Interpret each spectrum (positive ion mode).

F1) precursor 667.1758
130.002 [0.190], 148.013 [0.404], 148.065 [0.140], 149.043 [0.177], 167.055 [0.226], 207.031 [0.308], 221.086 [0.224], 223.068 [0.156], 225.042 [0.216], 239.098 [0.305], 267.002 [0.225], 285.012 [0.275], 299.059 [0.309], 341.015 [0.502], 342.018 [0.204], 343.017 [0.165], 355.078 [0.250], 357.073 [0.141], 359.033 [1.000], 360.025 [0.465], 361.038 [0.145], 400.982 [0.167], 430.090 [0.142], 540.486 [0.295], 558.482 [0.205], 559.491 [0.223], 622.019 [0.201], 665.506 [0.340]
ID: Reads as siloxane background ion. A better scan would help confirm this. Estimated probability 0.93. tR 523 s.

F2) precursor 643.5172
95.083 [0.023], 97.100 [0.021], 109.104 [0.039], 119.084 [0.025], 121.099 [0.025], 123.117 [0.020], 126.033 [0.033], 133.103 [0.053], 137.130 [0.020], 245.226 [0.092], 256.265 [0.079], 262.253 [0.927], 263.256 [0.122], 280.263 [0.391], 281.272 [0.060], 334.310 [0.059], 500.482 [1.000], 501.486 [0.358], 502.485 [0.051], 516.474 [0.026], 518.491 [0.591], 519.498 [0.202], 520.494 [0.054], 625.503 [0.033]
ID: Tentatively CCCCCCCCCC=CCCC=CC(O)C(COP(=O)(O)CCN)NC(=O)CCCCCCCCCCCCCCC or a related isomer (C36H71N2O5P, [M+H]+). Class: Sphingolipids. Estimated probability 0.51. tR 525 s.
Ranked candidates for C36H71N2O5P [M+H]+: 26% CCCCCCCCCC=CCCC=CC(O)C(COP(=O)(O)CCN)NC(=O)CCCCCCCCCCCCCCC; 74% other
Fragment ions: m/z 245.226 C18H29+; m/z 256.265 C16H34NO+; m/z 262.253 C18H32N+; m/z 280.263 C18H34NO+; m/z 334.310 C22H40NO+; m/z 500.482 C34H62NO+ loss of C2H10NO4P; m/z 518.491 C34H64NO2+ loss of C2H8NO3P

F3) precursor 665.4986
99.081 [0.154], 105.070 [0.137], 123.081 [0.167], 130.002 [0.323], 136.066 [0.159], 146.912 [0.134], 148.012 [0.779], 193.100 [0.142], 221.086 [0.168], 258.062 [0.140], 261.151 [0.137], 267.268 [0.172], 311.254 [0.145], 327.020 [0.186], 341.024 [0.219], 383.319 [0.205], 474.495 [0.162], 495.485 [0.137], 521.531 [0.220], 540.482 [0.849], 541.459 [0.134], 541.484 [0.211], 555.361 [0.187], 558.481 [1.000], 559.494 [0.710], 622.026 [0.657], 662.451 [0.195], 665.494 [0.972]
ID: Likely formula C36H71N2O5P ([M+Na]+, ion C36H71N2NaO5P+). Class: Sphingolipids. This ion alone may not settle the call. Estimated probability 0.86. tR 526 s.
Fragment ions: m/z 99.081 C6H11O+; m/z 105.070 C8H9+; m/z 123.081 C8H11O+; m/z 148.012 C2H8NNaO3P+; m/z 267.268 C18H35O+; m/z 521.531 C35H69O2+ loss of CH2N2NaO3P; m/z 665.494 precursor

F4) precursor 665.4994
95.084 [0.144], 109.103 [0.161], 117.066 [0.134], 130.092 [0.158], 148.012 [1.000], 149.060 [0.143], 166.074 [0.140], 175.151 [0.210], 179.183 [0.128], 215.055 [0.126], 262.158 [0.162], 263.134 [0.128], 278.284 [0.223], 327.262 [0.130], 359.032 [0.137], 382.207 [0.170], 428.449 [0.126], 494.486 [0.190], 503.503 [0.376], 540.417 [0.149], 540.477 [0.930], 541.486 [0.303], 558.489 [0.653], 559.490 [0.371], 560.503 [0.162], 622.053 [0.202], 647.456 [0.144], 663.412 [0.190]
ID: Composition C36H71N2NaO5P+; not identified further. This ion alone may not settle the call. tR 528 s.

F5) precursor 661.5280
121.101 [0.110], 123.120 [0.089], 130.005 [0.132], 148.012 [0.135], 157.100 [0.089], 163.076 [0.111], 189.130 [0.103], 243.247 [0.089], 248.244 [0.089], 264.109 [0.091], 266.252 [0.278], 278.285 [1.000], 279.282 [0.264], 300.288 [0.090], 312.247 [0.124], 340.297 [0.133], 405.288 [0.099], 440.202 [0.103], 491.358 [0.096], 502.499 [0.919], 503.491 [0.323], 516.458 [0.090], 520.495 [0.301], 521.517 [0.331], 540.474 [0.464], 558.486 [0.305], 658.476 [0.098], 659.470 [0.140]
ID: Probably PE-Cer 34:1;O2, C36H73N2O6P, as [M+H]+. Estimated probability 0.75. tR 531 s.
Fragment ions: m/z 121.101 C9H13+; m/z 163.076 C10H11O2+; m/z 278.285 C19H36N+; m/z 279.282 C18H35N2+; m/z 300.288 C18H38NO2+; m/z 405.288 C20H42N2O4P+; m/z 491.358 C25H52N2O5P+ loss of C11H22O; m/z 502.499 C34H64NO+ loss of C2H10NO5P; m/z 503.491 C33H63N2O+ loss of C3H11O5P

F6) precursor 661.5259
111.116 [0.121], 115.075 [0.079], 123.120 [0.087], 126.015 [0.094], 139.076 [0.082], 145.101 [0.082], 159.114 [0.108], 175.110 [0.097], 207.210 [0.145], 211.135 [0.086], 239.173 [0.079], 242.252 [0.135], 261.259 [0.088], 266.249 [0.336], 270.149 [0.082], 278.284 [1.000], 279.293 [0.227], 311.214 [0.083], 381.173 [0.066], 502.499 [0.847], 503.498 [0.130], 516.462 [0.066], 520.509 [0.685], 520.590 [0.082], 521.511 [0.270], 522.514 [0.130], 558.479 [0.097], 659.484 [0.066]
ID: Likely formula C36H73N2O6P ([M+H]+, ion C36H74N2O6P+). Class: Organic phosphoric acids and derivatives. Estimated probability 0.78. tR 533 s.
Fragment ions: m/z 111.116 C8H15+; m/z 115.075 C6H11O2+; m/z 139.076 C8H11O2+; m/z 145.101 C11H13+; m/z 159.114 C7H15N2O2+; m/z 207.210 C15H27+; m/z 261.259 C19H33+; m/z 266.249 C17H32NO+; m/z 278.284 C19H36N+; m/z 502.499 C34H64NO+ loss of C2H10NO5P; m/z 520.509 C34H66NO2+ loss of C2H8NO4P

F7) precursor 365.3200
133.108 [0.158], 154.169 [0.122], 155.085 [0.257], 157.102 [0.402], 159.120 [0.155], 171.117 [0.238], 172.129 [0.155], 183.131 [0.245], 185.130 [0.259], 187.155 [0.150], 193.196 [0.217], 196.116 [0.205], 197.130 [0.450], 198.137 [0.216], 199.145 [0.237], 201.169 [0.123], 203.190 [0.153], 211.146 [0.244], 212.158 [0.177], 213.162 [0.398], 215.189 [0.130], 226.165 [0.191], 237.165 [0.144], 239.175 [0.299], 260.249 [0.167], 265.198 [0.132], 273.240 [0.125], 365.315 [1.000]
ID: Small ions: 171.117 C13H15+, 157.102 C12H13+. tR 540 s.

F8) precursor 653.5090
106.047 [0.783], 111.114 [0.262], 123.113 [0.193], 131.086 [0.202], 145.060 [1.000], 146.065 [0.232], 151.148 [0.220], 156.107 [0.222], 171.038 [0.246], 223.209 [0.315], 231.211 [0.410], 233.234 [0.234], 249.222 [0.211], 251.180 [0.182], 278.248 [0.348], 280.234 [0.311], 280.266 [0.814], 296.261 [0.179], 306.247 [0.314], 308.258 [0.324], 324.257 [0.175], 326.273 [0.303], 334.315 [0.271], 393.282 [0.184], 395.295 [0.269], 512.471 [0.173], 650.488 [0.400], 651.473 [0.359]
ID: Likely formula C37H68N2O7 ([M+H]+, ion C37H69N2O7+). tR 542 s.

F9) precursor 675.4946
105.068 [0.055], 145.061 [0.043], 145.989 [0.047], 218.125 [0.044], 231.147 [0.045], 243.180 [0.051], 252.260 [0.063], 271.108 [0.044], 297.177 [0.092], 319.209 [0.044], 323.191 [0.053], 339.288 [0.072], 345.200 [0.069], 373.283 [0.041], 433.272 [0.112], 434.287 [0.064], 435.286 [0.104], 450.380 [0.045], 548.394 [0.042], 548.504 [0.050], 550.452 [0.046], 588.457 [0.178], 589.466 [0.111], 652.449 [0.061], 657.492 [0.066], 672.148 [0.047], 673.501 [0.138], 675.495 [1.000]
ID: Ion formula probably C37H68N2NaO7+. This ion alone may not settle the call. Estimated probability 0.73. tR 542 s.
Fragment ions: m/z 145.061 C5H9N2O3+; m/z 231.147 C12H20N2NaO+; m/z 297.177 C13H26N2NaO4+; m/z 319.209 C16H31O6+; m/z 434.287 C23H41NNaO5+; m/z 450.380 C24H52NO6+; m/z 588.457 C34H63NNaO5+ loss of C3H5NO2; m/z 675.495 precursor

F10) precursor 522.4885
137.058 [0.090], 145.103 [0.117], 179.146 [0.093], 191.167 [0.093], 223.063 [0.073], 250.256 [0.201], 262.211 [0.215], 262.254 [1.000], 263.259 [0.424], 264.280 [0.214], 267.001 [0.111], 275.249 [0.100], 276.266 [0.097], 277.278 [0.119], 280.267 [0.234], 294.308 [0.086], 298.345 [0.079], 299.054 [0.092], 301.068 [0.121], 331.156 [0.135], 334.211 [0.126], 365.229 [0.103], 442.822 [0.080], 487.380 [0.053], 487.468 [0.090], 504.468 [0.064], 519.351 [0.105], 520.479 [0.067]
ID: Tentatively the lipid Cer 33:2;O2 (C33H63NO3, [M+H]+). Estimated probability 0.58. tR 548 s.
Fragment ions: m/z 145.103 C11H13+; m/z 262.254 C18H32N+; m/z 298.345 C20H44N+

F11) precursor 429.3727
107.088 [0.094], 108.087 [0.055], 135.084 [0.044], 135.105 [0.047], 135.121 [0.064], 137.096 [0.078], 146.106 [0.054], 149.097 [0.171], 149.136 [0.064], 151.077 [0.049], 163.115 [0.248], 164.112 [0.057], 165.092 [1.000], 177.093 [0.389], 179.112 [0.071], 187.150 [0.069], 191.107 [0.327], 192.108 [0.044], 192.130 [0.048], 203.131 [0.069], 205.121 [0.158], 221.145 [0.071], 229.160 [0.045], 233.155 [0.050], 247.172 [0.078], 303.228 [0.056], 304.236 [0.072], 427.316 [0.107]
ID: Composition C29H49O2+; not identified further. A better scan would help confirm this. Estimated probability 0.96. tR 550 s.
Fragment ions: m/z 137.096 C9H13O+; m/z 149.097 C10H13O+; m/z 151.077 C9H11O2+; m/z 165.092 C10H13O2+; m/z 187.150 C14H19+; m/z 191.107 C12H15O2+; m/z 205.121 C13H17O2+; m/z 229.160 C16H21O+; m/z 233.155 C15H21O2+ loss of C14H28

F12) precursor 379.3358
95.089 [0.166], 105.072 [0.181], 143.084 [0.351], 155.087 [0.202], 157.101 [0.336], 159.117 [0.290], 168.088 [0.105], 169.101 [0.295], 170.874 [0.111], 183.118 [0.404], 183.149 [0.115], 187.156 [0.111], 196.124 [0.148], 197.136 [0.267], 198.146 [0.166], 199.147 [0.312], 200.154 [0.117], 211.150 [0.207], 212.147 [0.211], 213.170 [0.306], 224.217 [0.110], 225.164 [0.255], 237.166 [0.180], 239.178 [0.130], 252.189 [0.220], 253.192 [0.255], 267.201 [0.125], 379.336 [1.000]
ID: Ion formula probably C28H43+. tR 551 s.

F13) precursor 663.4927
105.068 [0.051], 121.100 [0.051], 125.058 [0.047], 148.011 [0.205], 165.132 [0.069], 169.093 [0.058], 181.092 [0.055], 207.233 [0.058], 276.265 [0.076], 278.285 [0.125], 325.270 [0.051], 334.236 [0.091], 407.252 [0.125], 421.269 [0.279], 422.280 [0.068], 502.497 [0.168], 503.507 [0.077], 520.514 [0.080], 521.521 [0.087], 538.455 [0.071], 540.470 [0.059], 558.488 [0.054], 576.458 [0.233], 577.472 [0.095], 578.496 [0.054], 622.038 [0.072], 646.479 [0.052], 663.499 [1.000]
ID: Ion formula probably C36H68N2NaO7+. This ion alone may not settle the call. Estimated probability 0.75. tR 551 s.
Fragment ions: m/z 125.058 C5H10NaO2+; m/z 276.265 C17H35NNa+; m/z 278.285 C19H36N+; m/z 325.270 C18H38NaO3+; m/z 407.252 C20H36N2NaO5+; m/z 421.269 C21H38N2NaO5+; m/z 520.514 C34H66NO2+ loss of C2H2NNaO5; m/z 558.488 C34H65NNaO3+ loss of C2H3NO4; m/z 576.458 C33H63NNaO5+ loss of C3H5NO2; m/z 663.499 precursor

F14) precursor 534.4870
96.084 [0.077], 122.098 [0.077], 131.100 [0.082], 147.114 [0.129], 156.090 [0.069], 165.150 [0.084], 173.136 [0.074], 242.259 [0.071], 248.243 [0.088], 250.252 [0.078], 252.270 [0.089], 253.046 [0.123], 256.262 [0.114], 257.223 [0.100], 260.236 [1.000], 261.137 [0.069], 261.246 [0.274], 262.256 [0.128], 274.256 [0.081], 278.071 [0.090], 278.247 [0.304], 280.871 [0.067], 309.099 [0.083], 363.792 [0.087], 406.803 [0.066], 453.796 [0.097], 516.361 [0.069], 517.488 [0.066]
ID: Ion formula probably C34H64NO3+. Estimated probability 0.84. tR 552 s.
Fragment ions: m/z 122.098 C8H12N+; m/z 250.252 C17H32N+; m/z 252.270 C17H34N+; m/z 256.262 C16H34NO+; m/z 260.236 C18H30N+; m/z 278.247 C18H32NO+

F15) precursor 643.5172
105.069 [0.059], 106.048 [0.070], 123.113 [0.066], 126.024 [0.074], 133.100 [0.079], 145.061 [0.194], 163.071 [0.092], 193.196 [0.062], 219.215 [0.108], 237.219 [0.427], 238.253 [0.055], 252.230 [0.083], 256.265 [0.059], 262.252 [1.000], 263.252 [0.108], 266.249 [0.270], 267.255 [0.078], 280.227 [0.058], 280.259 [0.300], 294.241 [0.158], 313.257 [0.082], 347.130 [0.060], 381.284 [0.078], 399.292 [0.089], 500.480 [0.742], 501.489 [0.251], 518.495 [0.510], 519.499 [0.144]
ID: Ion formula probably C36H72N2O5P+. A better scan would help confirm this. tR 553 s.

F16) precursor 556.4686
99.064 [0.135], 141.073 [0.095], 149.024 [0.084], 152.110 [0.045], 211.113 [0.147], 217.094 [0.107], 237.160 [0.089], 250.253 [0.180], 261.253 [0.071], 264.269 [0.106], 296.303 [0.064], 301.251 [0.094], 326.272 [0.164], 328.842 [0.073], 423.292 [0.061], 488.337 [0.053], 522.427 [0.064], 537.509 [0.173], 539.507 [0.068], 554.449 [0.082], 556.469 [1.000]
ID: Ion formula probably C34H63NNaO3+. This ion alone may not settle the call. tR 553 s.

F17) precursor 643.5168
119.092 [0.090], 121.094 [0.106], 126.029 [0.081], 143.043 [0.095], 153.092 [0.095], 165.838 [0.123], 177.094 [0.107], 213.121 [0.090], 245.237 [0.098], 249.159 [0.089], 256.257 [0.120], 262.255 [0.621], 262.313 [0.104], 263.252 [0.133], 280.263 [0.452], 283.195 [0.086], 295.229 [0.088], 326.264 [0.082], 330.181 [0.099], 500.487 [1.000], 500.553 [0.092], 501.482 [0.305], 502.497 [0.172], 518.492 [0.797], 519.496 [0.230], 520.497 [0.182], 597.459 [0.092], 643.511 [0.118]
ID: Ion formula probably C36H72N2O5P+. Estimated probability 0.61. tR 558 s.
Fragment ions: m/z 153.092 C9H13O2+; m/z 249.159 C14H21N2O2+; m/z 262.255 C18H32N+; m/z 280.263 C18H34NO+; m/z 330.181 C16H29NO4P+; m/z 500.487 C34H62NO+ loss of C2H10NO4P; m/z 502.497 C34H64NO+ loss of C2H8NO4P; m/z 518.492 C34H64NO2+ loss of C2H8NO3P; m/z 643.511 precursor

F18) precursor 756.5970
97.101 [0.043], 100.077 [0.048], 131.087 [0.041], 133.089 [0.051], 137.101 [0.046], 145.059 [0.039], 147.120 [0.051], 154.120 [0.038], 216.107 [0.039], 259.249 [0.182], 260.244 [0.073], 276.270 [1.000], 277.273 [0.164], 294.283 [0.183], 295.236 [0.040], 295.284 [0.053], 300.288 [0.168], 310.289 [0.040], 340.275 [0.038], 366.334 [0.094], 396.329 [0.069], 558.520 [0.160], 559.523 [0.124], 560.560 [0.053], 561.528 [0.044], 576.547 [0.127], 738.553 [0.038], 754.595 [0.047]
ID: Likely formula C43H81NO9 ([M+H]+, ion C43H82NO9+). Class: Sphingolipids. Estimated probability 0.84. tR 559 s.
Fragment ions: m/z 97.101 C7H13+; m/z 276.270 C19H34N+; m/z 300.288 C18H38NO2+; m/z 366.334 C23H44NO2+; m/z 396.329 C27H42NO+; m/z 559.523 C41H67+ loss of C2H15NO9

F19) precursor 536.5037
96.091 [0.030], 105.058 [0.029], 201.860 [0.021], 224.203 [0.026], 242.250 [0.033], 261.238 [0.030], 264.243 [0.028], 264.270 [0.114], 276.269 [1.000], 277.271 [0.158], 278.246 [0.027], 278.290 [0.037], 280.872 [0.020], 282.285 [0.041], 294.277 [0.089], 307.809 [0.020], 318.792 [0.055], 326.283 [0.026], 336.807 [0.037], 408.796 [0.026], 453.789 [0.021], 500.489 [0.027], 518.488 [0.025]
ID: Probably Cer 34:2;O2, C34H65NO3, as [M+H]+. Estimated probability 0.75. tR 560 s.
Fragment ions: m/z 264.270 C18H34N+; m/z 276.269 C19H34N+

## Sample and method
Species: Oculina patagonica
Instrument: maXis
Treatment: infected with both Vibrio species
Material: coral tissue
Setting: 20 °C
Method: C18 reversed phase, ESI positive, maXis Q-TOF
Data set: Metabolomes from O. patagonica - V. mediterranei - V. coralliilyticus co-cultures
Keywords: Coral, vibrio, Coral bleaching
MassIVE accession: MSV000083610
